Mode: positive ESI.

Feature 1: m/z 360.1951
(70.065 100%) (C4H8N+), (72.081 6%) (C4H10N+), (84.081 17%) (C5H10N+), (86.096 64%) (C5H12N+), (104.053 38%) (C4H10NS+), (110.071 37%) (C5H8N3+), (116.070 45%) (C5H10NO2+), (120.081 19%), (129.102 17%) (C6H13N2O+), (132.103 12%) (C6H14NO2+), (159.091 6%) (C10H11N2+), (172.115 15%) (C9H18NS+), (181.098 9%) (C9H13N2O2+), (188.070 7%) (C11H10NO2+), (197.128 6%) (C10H17N2O2+), (200.139 10%) (C9H18N3O2+), (201.106 11%) (C9H17N2OS+), (205.097 7%), (217.137 31%) (C10H21N2OS+), (228.135 17%) (C10H18N3O3+), (229.100 17%) (C10H17N2O2S+), (229.154 83%) (C11H21N2O3+), (230.157 13%), (245.130 40%), (246.144 10%) (C10H20N3O4+), (247.130 7%), (255.145 8%), (360.195 81%) (precursor)
ID: Tentatively Met-Pro-Ile, CCC(C)C(NC(=O)C1CCCN1C(=O)C(N)CCSC)C(=O)O or a related isomer (C16H29N3O4S, [M+H]+). Confidence 0.50. tR 2.7 min.
Chance of each structure for C16H29N3O4S [M+H]+: 0.10 Met-Pro-Ile, CCC(C)C(NC(=O)C1CCCN1C(=O)C(N)CCSC)C(=O)O | 0.05 Met-Pro-Leu, CSCCC(N)C(=O)N1CCCC1C(=O)NC(CC(C)C)C(=O)O | 0.85 something else

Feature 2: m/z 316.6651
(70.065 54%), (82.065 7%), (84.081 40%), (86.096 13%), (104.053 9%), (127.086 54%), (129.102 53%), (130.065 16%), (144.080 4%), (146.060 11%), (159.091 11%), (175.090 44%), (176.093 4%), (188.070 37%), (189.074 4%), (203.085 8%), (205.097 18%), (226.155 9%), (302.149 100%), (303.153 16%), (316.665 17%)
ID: Small ions: 86.096 C5H12N+, 84.081 C5H10N+, 82.065 C5H8N+, 70.065 C4H8N+. Commonly read as 84.081 (lysine or pipecolate immonium), 70.065 (proline immonium), though other structures fit. tR 2.7 min.

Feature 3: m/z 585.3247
(70.065 37%) (C4H8N+), (72.081 4%) (C4H10N+), (84.044 5%) (C4H6NO+), (86.096 18%) (C5H12N+), (101.071 13%) (C4H9N2O+), (110.071 6%) (C5H8N3+), (115.086 12%) (C5H11N2O+), (129.102 4%) (C6H13N2O+), (131.118 10%) (C6H15N2O+), (148.060 8%) (C5H10NO4+), (169.133 7%) (C9H17N2O+), (197.129 12%) (C10H17N2O2+), (198.124 13%) (C9H16N3O2+), (199.108 15%) (C9H15N2O3+), (208.102 4%), (214.154 5%) (C10H20N3O2+), (217.118 7%) (C9H17N2O4+), (226.118 40%) (C10H16N3O3+), (227.103 15%) (C10H15N2O4+), (229.118 8%) (C10H17N2O4+), (242.150 6%) (C11H20N3O3+), (314.170 4%), (339.202 5%), (344.181 53%) (C15H26N3O6+), (345.185 8%), (371.191 4%) (C16H27N4O6+), (575.784 4%), (585.322 100%) (precursor)
ID: Tentatively CC(C)CC(NC(=O)C(CCC(N)=O)NC(=O)C1CCCN1C(=O)C(N)C(C)C)C(=O)NC(CCC(=O)O)C(=O)O or a related isomer (C26H44N6O9, [M+H]+). Confidence 0.52. tR 2.8 min.
Chance of each structure for C26H44N6O9 [M+H]+: 0.13 CC(C)CC(NC(=O)C(CCC(N)=O)NC(=O)C1CCCN1C(=O)C(N)C(C)C)C(=O)NC(CCC(=O)O)C(=O)O | 0.87 something else

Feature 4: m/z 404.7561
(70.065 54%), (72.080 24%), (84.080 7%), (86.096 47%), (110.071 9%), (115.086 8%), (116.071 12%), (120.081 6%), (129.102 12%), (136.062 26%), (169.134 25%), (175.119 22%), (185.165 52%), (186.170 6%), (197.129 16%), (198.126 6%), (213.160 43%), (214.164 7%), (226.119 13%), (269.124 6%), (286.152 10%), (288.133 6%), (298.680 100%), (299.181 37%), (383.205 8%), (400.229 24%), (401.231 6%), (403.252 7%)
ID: Small ions: 169.134 C9H17N2O+, 136.062 C5H6N5+, 129.102 C6H13N2O+, 116.071 C5H10NO2+, 115.086 C5H11N2O+, 110.071 C5H8N3+, 86.096 C5H12N+, 84.080 C5H10N+, 72.080 C4H10N+, 70.065 C4H8N+. Commonly read as 136.062 (protonated adenine), 86.096 (leucine or isoleucine immonium), 70.065 (proline immonium), though other structures fit. tR 2.8 min.

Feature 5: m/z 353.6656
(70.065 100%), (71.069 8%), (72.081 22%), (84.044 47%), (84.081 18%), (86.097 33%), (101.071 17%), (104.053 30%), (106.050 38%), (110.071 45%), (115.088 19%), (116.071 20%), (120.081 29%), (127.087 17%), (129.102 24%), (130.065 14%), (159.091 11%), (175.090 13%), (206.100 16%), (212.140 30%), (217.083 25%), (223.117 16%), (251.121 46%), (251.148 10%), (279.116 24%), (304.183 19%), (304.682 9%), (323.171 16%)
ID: Small ions: 130.065 C9H8N+, 129.102 C6H13N2O+, 127.087 C6H11N2O+, 116.071 C5H10NO2+, 110.071 C5H8N3+, 106.050 C3H8NO3+, 101.071 C4H9N2O+, 86.097 C5H12N+, 84.081 C5H10N+, 84.044 C4H6NO+, 72.081 C4H10N+, 70.065 C4H8N+. Commonly read as 110.071 (histidine immonium), 86.097 (leucine or isoleucine immonium), 84.081 (lysine or pipecolate immonium), though other structures fit. tR 2.8 min.

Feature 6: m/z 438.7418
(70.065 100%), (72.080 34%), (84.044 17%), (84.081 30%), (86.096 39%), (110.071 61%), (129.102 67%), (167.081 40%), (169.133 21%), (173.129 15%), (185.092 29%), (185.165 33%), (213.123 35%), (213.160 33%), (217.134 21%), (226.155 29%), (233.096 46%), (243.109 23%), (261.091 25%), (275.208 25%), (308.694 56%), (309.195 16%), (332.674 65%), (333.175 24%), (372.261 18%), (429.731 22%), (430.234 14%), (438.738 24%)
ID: Small ions: 173.129 C8H17N2O2+, 169.133 C9H17N2O+, 167.081 C8H11N2O2+, 129.102 C6H13N2O+, 110.071 C5H8N3+, 86.096 C5H12N+, 84.081 C5H10N+, 84.044 C4H6NO+, 72.080 C4H10N+, 70.065 C4H8N+. Commonly read as 110.071 (histidine immonium), 86.096 (leucine or isoleucine immonium), 84.081 (lysine or pipecolate immonium), though other structures fit. tR 2.8 min.

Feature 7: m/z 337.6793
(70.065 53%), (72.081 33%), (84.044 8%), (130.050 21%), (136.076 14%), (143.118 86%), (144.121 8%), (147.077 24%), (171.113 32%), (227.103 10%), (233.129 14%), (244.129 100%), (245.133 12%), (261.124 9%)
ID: Small ions: 136.076 C8H10NO+, 130.050 C5H8NO3+, 84.044 C4H6NO+, 72.081 C4H10N+, 70.065 C4H8N+. Commonly read as 70.065 (proline immonium), though other structures fit. tR 2.8 min.

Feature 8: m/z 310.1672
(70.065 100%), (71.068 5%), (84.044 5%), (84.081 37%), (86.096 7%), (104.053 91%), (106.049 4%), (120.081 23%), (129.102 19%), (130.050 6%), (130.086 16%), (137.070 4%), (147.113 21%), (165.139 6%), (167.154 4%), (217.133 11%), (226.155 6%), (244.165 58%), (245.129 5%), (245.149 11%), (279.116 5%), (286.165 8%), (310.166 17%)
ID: Small ions: 165.139 C10H17N2+, 130.086 C6H12NO2+, 129.102 C6H13N2O+, 86.096 C5H12N+, 84.081 C5H10N+, 70.065 C4H8N+. Commonly read as 84.081 (lysine or pipecolate immonium), 70.065 (proline immonium), though other structures fit. tR 2.9 min.

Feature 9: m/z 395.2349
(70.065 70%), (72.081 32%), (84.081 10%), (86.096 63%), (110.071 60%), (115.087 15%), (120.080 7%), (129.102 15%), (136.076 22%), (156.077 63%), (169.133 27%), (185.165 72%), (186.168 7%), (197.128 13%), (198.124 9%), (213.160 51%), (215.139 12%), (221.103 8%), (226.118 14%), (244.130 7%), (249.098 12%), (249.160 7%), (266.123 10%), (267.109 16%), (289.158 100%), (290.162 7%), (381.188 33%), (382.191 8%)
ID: Small ions: 169.133 C9H17N2O+, 156.077 C6H10N3O2+, 136.076 C8H10NO+, 129.102 C6H13N2O+, 115.087 C5H11N2O+, 110.071 C5H8N3+, 86.096 C5H12N+, 84.081 C5H10N+, 72.081 C4H10N+, 70.065 C4H8N+. Commonly read as 136.076 (tyrosine immonium), 110.071 (histidine immonium), 86.096 (leucine or isoleucine immonium), though other structures fit. tR 2.9 min.

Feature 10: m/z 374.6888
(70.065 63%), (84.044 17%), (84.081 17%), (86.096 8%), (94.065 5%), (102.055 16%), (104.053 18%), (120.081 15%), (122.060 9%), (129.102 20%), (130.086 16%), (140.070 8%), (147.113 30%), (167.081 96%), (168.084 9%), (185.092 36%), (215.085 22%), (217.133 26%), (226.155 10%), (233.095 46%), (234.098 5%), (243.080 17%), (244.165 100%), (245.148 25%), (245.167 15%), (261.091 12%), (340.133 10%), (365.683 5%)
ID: Small ions: 167.081 C8H11N2O2+, 147.113 C6H15N2O2+, 140.070 C7H10NO2+, 130.086 C6H12NO2+, 129.102 C6H13N2O+, 102.055 C4H8NO2+, 86.096 C5H12N+, 84.081 C5H10N+, 84.044 C4H6NO+, 70.065 C4H8N+. Commonly read as 84.081 (lysine or pipecolate immonium), 84.044 (glutamate or glutamine fragment), 70.065 (proline immonium), though other structures fit. tR 3.0 min.

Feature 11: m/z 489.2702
(70.065 95%) (C4H8N+), (72.081 13%) (C4H10N+), (84.080 7%) (C5H10N+), (86.096 37%) (C5H12N+), (110.071 14%) (C5H8N3+), (116.070 13%) (C5H10NO2+), (120.081 21%), (129.102 12%) (C6H13N2O+), (136.075 31%) (C8H10NO+), (147.076 8%) (C5H11N2O3+), (183.149 18%), (211.144 12%) (C11H19N2O2+), (212.140 7%) (C10H18N3O2+), (217.133 9%) (C13H17N2O+), (227.139 6%) (C11H19N2O3+), (228.170 8%) (C11H22N3O2+), (229.155 20%) (C11H21N2O3+), (233.129 20%) (C13H17N2O2+), (244.130 21%) (C10H18N3O4+), (244.165 8%) (C11H22N3O3+), (245.130 13%), (263.138 38%) (C14H19N2O3+), (279.134 100%) (C14H19N2O4+), (279.169 15%) (C15H23N2O3+), (280.137 8%), (341.183 7%) (C15H25N4O5+), (374.209 7%), (489.269 62%) (precursor)
ID: Tentatively CC(C)CC(N)C(=O)N1CCCC1C(=O)NC(Cc1ccc(O)cc1)C(=O)N1CCCC1C(=O)O or a related isomer (C25H36N4O6, [M+H]+). Confidence 0.51. tR 3.0 min.
Chance of each structure for C25H36N4O6 [M+H]+: 0.12 CC(C)CC(N)C(=O)N1CCCC1C(=O)NC(Cc1ccc(O)cc1)C(=O)N1CCCC1C(=O)O | 0.04 CCC(C)C(N)C(=O)N1CCCC1C(=O)NC(Cc1ccc(O)cc1)C(=O)N1CCCC1C(=O)O (in silico) | 0.84 something else

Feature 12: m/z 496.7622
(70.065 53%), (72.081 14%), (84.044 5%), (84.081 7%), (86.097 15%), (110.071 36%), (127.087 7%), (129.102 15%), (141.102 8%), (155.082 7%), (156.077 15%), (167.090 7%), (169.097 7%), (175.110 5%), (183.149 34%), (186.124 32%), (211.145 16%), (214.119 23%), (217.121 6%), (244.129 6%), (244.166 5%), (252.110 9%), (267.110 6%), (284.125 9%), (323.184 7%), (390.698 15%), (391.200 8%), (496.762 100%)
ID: Small ions: 169.097 C8H13N2O2+, 141.102 C7H13N2O+, 127.087 C6H11N2O+, 110.071 C5H8N3+, 86.097 C5H12N+, 84.081 C5H10N+, 84.044 C4H6NO+, 72.081 C4H10N+, 70.065 C4H8N+. Commonly read as 110.071 (histidine immonium), 86.097 (leucine or isoleucine immonium), 70.065 (proline immonium), though other structures fit. tR 3.1 min.

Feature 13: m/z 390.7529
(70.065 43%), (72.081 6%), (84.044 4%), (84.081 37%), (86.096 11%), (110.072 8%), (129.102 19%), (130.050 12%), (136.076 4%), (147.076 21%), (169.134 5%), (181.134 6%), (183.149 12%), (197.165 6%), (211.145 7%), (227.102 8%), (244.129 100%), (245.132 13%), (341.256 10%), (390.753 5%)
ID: Small ions: 169.134 C9H17N2O+, 147.076 C5H11N2O3+, 130.050 C5H8NO3+, 129.102 C6H13N2O+, 86.096 C5H12N+, 84.081 C5H10N+, 72.081 C4H10N+, 70.065 C4H8N+. Commonly read as 84.081 (lysine or pipecolate immonium), 70.065 (proline immonium), though other structures fit. tR 3.1 min.

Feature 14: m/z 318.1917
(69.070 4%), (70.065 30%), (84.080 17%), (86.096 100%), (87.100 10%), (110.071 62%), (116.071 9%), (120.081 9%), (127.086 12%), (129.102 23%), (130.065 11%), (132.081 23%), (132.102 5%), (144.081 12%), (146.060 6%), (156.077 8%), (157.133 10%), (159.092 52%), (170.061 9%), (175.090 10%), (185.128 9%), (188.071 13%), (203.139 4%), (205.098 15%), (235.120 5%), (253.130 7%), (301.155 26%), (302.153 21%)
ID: Ion formula probably C15H28NO6+. The call may need more than this one scan. Some main peaks are unassigned, so the spectrum may be mixed. tR 3.1 min.

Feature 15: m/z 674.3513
(70.065 17%) (C4H8N+), (143.118 5%) (C7H15N2O+), (147.077 23%) (C5H11N2O3+), (171.113 5%) (C8H15N2O2+), (227.103 7%), (233.129 23%) (C13H17N2O2+), (244.130 100%), (245.133 14%), (261.124 8%) (C14H17N2O3+), (504.246 23%) (C24H34N5O7+), (505.249 6%), (674.351 43%) (precursor)
ID: Tentatively CC(N)C(=O)NC(C(=O)N1CCCC1C(=O)NC(Cc1ccc(O)cc1)C(=O)N1CCCC1C(=O)NC(CCC(N)=O)C(=O)O)C(C)C or a related isomer (C32H47N7O9, [M+H]+). Confidence 0.51. tR 3.1 min.
Chance of each structure for C32H47N7O9 [M+H]+: 0.51 CC(N)C(=O)NC(C(=O)N1CCCC1C(=O)NC(Cc1ccc(O)cc1)C(=O)N1CCCC1C(=O)NC(CCC(N)=O)C(=O)O)C(C)C | 0.49 something else

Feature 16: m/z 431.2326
(70.065 48%) (C4H8N+), (72.081 4%) (C4H10N+), (86.096 20%) (C5H12N+), (110.071 5%) (C5H8N3+), (129.102 6%) (C6H13N2O+), (157.133 7%) (C8H17N2O+), (229.155 5%) (C11H21N2O3+), (247.111 100%) (C10H19N2O3S+), (248.114 13%), (263.139 43%) (C14H19N2O3+)
ID: Tentatively CSCCC(NC(=O)C1CCCN1C(=O)C(CC(C)C)NC(=O)C(C)N)C(=O)O or a related isomer (C19H34N4O5S, [M+H]+). Confidence 0.51. tR 3.1 min.
Chance of each structure for C19H34N4O5S [M+H]+: 0.16 CCC(C)C(NC(=O)C(C)N)C(=O)N1CCCC1C(=O)NC(CCSC)C(=O)O | 0.07 CSCCC(NC(=O)C1CCCN1C(=O)C(CC(C)C)NC(=O)C(C)N)C(=O)O | 0.77 something else

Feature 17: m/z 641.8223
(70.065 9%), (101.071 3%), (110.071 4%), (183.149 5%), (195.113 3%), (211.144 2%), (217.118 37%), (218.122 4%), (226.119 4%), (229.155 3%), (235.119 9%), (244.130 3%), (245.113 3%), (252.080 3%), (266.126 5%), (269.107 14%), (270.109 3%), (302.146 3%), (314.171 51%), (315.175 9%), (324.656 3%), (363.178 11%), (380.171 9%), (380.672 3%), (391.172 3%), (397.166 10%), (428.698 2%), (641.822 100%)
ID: Small ions: 110.071 C5H8N3+, 101.071 C4H9N2O+, 70.065 C4H8N+. Commonly read as 70.065 (proline immonium), though other structures fit. tR 3.1 min.

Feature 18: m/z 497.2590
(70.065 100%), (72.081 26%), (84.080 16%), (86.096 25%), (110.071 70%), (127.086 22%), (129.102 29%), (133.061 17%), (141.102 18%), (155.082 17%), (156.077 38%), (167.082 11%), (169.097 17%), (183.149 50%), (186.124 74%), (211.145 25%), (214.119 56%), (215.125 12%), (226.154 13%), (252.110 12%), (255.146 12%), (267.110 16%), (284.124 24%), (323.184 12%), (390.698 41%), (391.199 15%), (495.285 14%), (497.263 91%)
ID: Small ions: 141.102 C7H13N2O+, 129.102 C6H13N2O+, 127.086 C6H11N2O+, 110.071 C5H8N3+, 86.096 C5H12N+, 84.080 C5H10N+, 72.081 C4H10N+, 70.065 C4H8N+. Commonly read as 110.071 (histidine immonium), 86.096 (leucine or isoleucine immonium), 84.080 (lysine or pipecolate immonium), though other structures fit. tR 3.1 min.

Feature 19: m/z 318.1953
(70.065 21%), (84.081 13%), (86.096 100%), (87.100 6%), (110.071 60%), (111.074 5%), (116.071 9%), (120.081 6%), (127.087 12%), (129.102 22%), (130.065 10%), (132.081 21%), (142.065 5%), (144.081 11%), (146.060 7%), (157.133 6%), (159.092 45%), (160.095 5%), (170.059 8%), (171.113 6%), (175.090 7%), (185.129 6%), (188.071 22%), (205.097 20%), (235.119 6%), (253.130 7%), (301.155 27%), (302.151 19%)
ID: Small ions: 171.113 C8H15N2O2+, 159.092 C10H11N2+, 157.133 C8H17N2O+, 144.081 C10H10N+, 132.081 C9H10N+, 130.065 C9H8N+, 129.102 C6H13N2O+, 127.087 C6H11N2O+, 116.071 C5H10NO2+, 110.071 C5H8N3+, 86.096 C5H12N+, 84.081 C5H10N+, 70.065 C4H8N+. Commonly read as 159.092 (tryptophan immonium), 110.071 (histidine immonium), 86.096 (leucine or isoleucine immonium), though other structures fit. tR 3.2 min.

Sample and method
Mass spectrometer: impact
This injection: run type: blank
Study: Burkholderia trimethoprim LB
